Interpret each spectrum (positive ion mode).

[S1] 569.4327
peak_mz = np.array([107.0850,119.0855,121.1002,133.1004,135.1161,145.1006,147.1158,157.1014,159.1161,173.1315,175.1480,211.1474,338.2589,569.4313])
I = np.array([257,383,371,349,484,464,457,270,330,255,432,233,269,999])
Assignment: Tentatively Zeaxanthin, CC(C=CC=C(C)C=CC1=C(C)CC(O)CC1(C)C)=CC=CC=C(C)C=CC=C(C)C=CC1=C(C)CC(O)CC1(C)C or a related isomer (C40H56O2, [M+H]+). Likely class: Prenol lipids. Confidence 0.64. tR 14.5 min.
Chance of each structure for C40H56O2 [M+H]+: Zeaxanthin, CC(C=CC=C(C)C=CC1=C(C)CC(O)CC1(C)C)=CC=CC=C(C)C=CC=C(C)C=CC1=C(C)CC(O)CC1(C)C, p=0.49; other, p=0.51
Peaks: 569.4313: precursor; 338.2589: C24H34O+•; 211.1474: C16H19+; 159.1161: C12H15+; 157.1014: C12H13+; 145.1006: C11H13+; 119.0855: C9H11+; 107.0850: C8H11+

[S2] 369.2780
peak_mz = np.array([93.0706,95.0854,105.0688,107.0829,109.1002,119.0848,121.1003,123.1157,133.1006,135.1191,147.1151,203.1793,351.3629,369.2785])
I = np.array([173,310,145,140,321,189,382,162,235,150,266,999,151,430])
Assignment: Tentative composition C25H37O2+. Confidence 0.81. tR 14.7 min.
Peaks: 369.2785: precursor; 203.1793: C15H23+; 119.0848: C9H11+; 109.1002: C8H13+; 105.0688: C8H9+; 95.0854: C7H11+

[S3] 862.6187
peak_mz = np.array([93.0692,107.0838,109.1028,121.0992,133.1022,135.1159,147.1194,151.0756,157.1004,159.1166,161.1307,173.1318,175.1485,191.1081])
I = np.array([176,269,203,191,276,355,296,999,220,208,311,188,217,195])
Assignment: By mass alone: 159.1166 C12H15+, 157.1004 C12H13+, 151.0756 C9H11O2+, 93.0692 C7H9+. No formula scored well. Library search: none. tR 14.7 min.

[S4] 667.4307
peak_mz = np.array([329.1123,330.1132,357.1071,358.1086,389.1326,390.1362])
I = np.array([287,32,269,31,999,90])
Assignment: Candidate ion formulas, none certain: C39H59N2O7+ 0.13. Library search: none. tR 14.7 min.

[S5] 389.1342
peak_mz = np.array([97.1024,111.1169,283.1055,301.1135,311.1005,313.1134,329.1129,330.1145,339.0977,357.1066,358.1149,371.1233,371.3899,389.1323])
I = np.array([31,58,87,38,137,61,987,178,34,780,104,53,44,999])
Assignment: Tentative composition C19H21N2O7+. Confidence 0.81. tR 14.8 min.
Peaks: 389.1323: precursor; 371.1233: C19H19N2O6+ (H2O lost); 358.1149: C18H18N2O6+•; 357.1066: C18H17N2O6+ (CH4O lost); 329.1129: C17H17N2O5+ (C2H4O2 lost); 311.1005: C17H15N2O4+ (C2H6O3 lost); 283.1055: C16H15N2O3+; 111.1169: C8H15+

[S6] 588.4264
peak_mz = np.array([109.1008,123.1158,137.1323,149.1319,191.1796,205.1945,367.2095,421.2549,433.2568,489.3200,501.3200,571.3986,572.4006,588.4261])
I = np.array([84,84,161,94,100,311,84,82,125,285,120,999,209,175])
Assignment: Precursor loses NH3 to 571.3986. Candidate ion formulas, none certain: C35H58NO6+ 0.52. If right, neutral C35H54O6, [M+NH4]+. Assuming C35H58NO6+: assigned ions: 571.3986 C35H55O6+, 501.3200 C30H45O6+, 489.3200 C29H45O6+, 433.2568 C25H37O6+, 421.2549 C24H37O6+, 367.2095 C20H31O6+, 205.1945 C15H25+, 191.1796 C14H23+, 137.1323 C10H17+, 109.1008 C8H13+. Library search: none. tR 14.8 min.

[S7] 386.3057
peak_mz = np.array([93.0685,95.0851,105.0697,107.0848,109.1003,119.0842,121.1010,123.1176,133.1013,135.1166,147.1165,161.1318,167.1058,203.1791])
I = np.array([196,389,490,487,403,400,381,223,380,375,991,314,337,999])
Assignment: Likely formula C25H36O2 ([M+NH4]+, ion C25H40NO2+). Likely class: Prenol lipids. Confidence 0.78. tR 14.8 min.
Peaks: 203.1791: C15H23+; 167.1058: C10H15O2+; 119.0842: C9H11+; 109.1003: C8H13+; 107.0848: C8H11+; 105.0697: C8H9+; 95.0851: C7H11+

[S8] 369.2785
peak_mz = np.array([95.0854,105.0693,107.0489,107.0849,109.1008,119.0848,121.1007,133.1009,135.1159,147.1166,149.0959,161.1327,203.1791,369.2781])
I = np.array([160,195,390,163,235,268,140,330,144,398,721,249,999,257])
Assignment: Tentative composition C25H37O2+. Confidence 0.81. tR 14.9 min.
Peaks: 369.2781: precursor; 203.1791: C15H23+; 149.0959: C10H13O+; 119.0848: C9H11+; 109.1008: C8H13+; 107.0849: C8H11+; 107.0489: C7H7O+; 105.0693: C8H9+; 95.0854: C7H11+

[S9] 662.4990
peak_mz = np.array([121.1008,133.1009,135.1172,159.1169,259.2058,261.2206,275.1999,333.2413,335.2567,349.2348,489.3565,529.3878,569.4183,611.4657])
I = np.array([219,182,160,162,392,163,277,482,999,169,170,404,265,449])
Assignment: Tentative composition C39H68NO7+. tR 14.9 min.
Peaks: 569.4183: C36H57O5+ (C3H11NO2 lost); 529.3878: C33H53O5+; 489.3565: C30H49O5+; 349.2348: C21H33O4+; 335.2567: C21H35O3+; 333.2413: C21H33O3+; 275.1999: C18H27O2+; 261.2206: C18H29O+; 259.2058: C18H27O+; 159.1169: C12H15+

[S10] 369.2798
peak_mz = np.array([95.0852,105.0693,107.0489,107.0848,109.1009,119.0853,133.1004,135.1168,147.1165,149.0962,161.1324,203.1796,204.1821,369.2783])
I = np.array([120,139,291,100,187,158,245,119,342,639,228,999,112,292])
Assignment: Tentative composition C25H37O2+. Confidence 0.81. tR 14.9 min.
Peaks: 369.2783: precursor; 203.1796: C15H23+; 149.0962: C10H13O+; 119.0853: C9H11+; 109.1009: C8H13+; 107.0848: C8H11+; 107.0489: C7H7O+; 105.0693: C8H9+; 95.0852: C7H11+

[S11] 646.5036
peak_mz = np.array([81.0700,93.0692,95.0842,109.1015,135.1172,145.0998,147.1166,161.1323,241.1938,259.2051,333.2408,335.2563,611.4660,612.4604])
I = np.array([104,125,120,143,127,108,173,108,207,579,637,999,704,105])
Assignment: Tentative composition C39H68NO6+. tR 14.9 min.
Peaks: 612.4604: C38H62NO5+ (CH6O lost); 611.4660: C39H63O5+ (H2O + NH3 lost); 335.2563: C21H35O3+; 333.2408: C21H33O3+; 259.2051: C18H27O+; 241.1938: C18H25+; 145.0998: C11H13+; 109.1015: C8H13+; 93.0692: C7H9+; 81.0700: C6H9+

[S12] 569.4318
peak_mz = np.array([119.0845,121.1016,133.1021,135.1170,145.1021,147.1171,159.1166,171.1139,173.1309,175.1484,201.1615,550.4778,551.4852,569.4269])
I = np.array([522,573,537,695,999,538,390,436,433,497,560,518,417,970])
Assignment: By mass alone: 159.1166 C12H15+, 119.0845 C9H11+. No formula scored well. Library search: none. tR 14.9 min.

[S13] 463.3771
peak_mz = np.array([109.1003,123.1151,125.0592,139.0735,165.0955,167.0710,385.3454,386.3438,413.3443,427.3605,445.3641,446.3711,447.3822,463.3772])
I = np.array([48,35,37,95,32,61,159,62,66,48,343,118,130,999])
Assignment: Likely formula C29H50O4 ([M+H]+, ion C29H51O4+). tR 14.9 min.

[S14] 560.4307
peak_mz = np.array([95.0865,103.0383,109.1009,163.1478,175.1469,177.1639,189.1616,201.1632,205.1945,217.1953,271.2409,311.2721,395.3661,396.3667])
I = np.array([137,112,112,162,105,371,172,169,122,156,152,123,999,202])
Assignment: Likely formula C34H54O5 ([M+NH4]+, ion C34H58NO5+). Confidence 0.78. tR 15.0 min.
Peaks: 395.3661: C29H47+; 311.2721: C23H35+; 271.2409: C20H31+; 217.1953: C16H25+; 205.1945: C15H25+; 201.1632: C15H21+; 177.1639: C13H21+; 163.1478: C12H19+; 109.1009: C8H13+; 103.0383: C4H7O3+

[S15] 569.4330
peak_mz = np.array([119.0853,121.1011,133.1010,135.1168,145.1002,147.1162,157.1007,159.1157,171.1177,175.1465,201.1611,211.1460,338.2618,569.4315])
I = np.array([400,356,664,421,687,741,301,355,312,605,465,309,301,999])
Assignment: Tentatively Zeaxanthin, CC(C=CC=C(C)C=CC1=C(C)CC(O)CC1(C)C)=CC=CC=C(C)C=CC=C(C)C=CC1=C(C)CC(O)CC1(C)C or a related isomer (C40H56O2, [M+H]+). Likely class: Prenol lipids. Confidence 0.63. tR 15.0 min.
Chance of each structure for C40H56O2 [M+H]+: Zeaxanthin, CC(C=CC=C(C)C=CC1=C(C)CC(O)CC1(C)C)=CC=CC=C(C)C=CC=C(C)C=CC1=C(C)CC(O)CC1(C)C, p=0.48; other, p=0.52
Peaks: 569.4315: precursor; 159.1157: C12H15+; 157.1007: C12H13+; 145.1002: C11H13+; 119.0853: C9H11+

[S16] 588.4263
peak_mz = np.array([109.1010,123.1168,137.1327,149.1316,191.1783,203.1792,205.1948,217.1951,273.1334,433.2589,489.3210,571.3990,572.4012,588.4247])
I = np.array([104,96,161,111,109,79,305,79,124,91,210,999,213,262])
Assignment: Precursor loses NH3 to 571.3990. By mass alone: 137.1327 C10H17+, 109.1010 C8H13+. Candidate ion formulas, none certain: C35H58NO6+ 0.48. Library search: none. tR 15.0 min.

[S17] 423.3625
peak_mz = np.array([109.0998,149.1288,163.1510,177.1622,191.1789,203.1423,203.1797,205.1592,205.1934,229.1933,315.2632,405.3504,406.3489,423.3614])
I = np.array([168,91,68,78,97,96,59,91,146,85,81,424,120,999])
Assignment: Tentative composition C30H47O+. Confidence 0.63. tR 15.0 min.
Peaks: 423.3614: precursor; 405.3504: C30H45+ (H2O lost); 229.1933: C17H25+; 205.1934: C15H25+; 203.1423: C14H19O+; 191.1789: C14H23+; 177.1622: C13H21+; 109.0998: C8H13+

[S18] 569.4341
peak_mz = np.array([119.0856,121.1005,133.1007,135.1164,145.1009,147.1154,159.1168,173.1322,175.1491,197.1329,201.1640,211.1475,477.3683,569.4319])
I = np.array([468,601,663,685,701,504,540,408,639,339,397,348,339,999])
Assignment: Tentatively Zeaxanthin, CC(C=CC=C(C)C=CC1=C(C)CC(O)CC1(C)C)=CC=CC=C(C)C=CC=C(C)C=CC1=C(C)CC(O)CC1(C)C or a related isomer (C40H56O2, [M+H]+). Likely class: Prenol lipids. Confidence 0.63. tR 15.1 min.
Chance of each structure for C40H56O2 [M+H]+: Zeaxanthin, CC(C=CC=C(C)C=CC1=C(C)CC(O)CC1(C)C)=CC=CC=C(C)C=CC=C(C)C=CC1=C(C)CC(O)CC1(C)C, p=0.49; other, p=0.51
Peaks: 569.4319: precursor; 211.1475: C16H19+; 201.1640: C15H21+; 159.1168: C12H15+; 145.1009: C11H13+; 119.0856: C9H11+

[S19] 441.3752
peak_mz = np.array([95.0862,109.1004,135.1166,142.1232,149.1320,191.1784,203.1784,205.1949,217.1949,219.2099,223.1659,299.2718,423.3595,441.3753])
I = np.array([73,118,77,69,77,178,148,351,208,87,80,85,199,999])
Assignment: By mass alone: 109.1004 C8H13+. No formula scored well. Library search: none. tR 15.1 min.

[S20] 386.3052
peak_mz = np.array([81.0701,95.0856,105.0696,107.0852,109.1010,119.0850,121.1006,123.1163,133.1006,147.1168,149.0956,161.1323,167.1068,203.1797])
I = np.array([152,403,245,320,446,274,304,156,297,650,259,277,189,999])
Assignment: Likely formula C25H36O2 ([M+NH4]+, ion C25H40NO2+). Likely class: Prenol lipids. Confidence 0.78. tR 15.1 min.
Peaks: 203.1797: C15H23+; 167.1068: C10H15O2+; 149.0956: C10H13O+; 119.0850: C9H11+; 109.1010: C8H13+; 107.0852: C8H11+; 105.0696: C8H9+; 95.0856: C7H11+; 81.0701: C6H9+

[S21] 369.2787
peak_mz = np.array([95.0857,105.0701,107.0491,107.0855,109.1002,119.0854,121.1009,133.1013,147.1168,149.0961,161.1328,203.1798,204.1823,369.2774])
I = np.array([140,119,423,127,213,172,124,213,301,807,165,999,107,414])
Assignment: Tentative composition C25H37O2+. Confidence 0.81. tR 15.2 min.
Peaks: 369.2774: precursor; 149.0961: C10H13O+; 119.0854: C9H11+; 109.1002: C8H13+; 107.0855: C8H11+; 107.0491: C7H7O+; 105.0701: C8H9+; 95.0857: C7H11+

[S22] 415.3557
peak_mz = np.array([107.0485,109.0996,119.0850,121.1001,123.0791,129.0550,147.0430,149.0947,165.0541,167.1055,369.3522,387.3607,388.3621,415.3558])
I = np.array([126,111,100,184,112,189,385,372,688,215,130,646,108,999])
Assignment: Composition C28H47O2+; not identified further. A better scan would help confirm this. Confidence 0.96. tR 15.2 min.
Peaks: 415.3558: precursor; 387.3607: C27H47O+ (CO lost); 167.1055: C10H15O2+; 149.0947: C10H13O+; 147.0430: C9H7O2+; 123.0791: C8H11O+; 119.0850: C9H11+; 107.0485: C7H7O+

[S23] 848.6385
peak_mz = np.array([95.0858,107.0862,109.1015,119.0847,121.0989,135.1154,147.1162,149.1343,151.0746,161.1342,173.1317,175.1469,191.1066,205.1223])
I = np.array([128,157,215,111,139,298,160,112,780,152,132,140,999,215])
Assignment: By mass alone: 119.0847 C9H11+, 109.1015 C8H13+, 95.0858 C7H11+. No formula scored well. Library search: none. tR 15.2 min.

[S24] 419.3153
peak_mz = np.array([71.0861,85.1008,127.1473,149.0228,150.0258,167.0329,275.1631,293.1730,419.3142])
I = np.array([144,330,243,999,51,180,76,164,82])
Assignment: Tentatively Diisononyl phthalate, CC(C)CCCCCCOC(=O)c1ccccc1C(=O)OCCCCCCC(C)C or a related isomer (C26H42O4, [M+H]+). Likely class: Benzene and substituted derivatives. Confidence 0.56. tR 15.3 min.
Chance of each structure for C26H42O4 [M+H]+: Diisononyl phthalate, CC(C)CCCCCCOC(=O)c1ccccc1C(=O)OCCCCCCC(C)C, p=0.56; Bis(3,5,5-trimethylhexyl) phthalate, CC(CCOC(=O)c1ccccc1C(=O)OCCC(C)CC(C)(C)C)CC(C)(C)C, p=0.08; other, p=0.36
Peaks: 419.3142: precursor; 293.1730: C17H25O4+; 275.1631: C17H23O3+; 167.0329: C8H7O4+; 149.0228: C8H5O3+; 127.1473: C9H19+; 85.1008: C6H13+; 71.0861: C5H11+

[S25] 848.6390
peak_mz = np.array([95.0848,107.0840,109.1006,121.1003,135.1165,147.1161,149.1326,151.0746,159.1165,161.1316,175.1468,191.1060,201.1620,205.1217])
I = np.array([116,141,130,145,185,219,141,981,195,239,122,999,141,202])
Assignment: By mass alone: 159.1165 C12H15+, 109.1006 C8H13+, 95.0848 C7H11+. No formula scored well. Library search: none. tR 15.3 min.

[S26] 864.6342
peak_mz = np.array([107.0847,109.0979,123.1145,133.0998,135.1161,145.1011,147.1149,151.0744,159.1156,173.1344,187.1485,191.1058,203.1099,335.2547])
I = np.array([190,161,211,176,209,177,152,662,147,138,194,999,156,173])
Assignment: By mass alone: 159.1156 C12H15+, 145.1011 C11H13+, 107.0847 C8H11+. No formula scored well. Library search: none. tR 15.3 min.

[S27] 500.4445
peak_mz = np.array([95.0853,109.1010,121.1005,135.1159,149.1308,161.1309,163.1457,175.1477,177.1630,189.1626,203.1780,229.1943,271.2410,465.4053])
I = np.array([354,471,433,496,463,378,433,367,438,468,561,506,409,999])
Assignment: Tentative composition C33H58NO2+. Confidence 0.65. tR 15.3 min.
Peaks: 465.4053: C33H53O+ (H2O + NH3 lost); 271.2410: C20H31+; 229.1943: C17H25+; 203.1780: C15H23+; 189.1626: C14H21+; 177.1630: C13H21+; 109.1010: C8H13+; 95.0853: C7H11+

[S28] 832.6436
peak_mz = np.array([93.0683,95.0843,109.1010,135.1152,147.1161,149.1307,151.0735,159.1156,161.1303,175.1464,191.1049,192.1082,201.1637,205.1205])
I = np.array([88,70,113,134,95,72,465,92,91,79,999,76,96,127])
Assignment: By mass alone: 159.1156 C12H15+, 109.1010 C8H13+. No formula scored well. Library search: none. tR 15.4 min.

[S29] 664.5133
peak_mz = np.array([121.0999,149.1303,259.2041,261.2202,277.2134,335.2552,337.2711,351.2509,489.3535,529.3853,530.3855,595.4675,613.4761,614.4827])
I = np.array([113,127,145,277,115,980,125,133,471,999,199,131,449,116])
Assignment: Tentative composition C39H70NO7+. Confidence 0.64. tR 15.4 min.
Peaks: 489.3535: C30H49O5+; 351.2509: C21H35O4+; 337.2711: C21H37O3+; 335.2552: C21H35O3+; 261.2202: C18H29O+; 259.2041: C18H27O+

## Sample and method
Source given for the study: eudicotyledons
Instrument: Maxis II q-TOF
Preparation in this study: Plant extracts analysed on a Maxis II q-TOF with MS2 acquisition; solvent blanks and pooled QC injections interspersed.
Data set: Various plant parts
Tags: Euphorbia, LC-MS
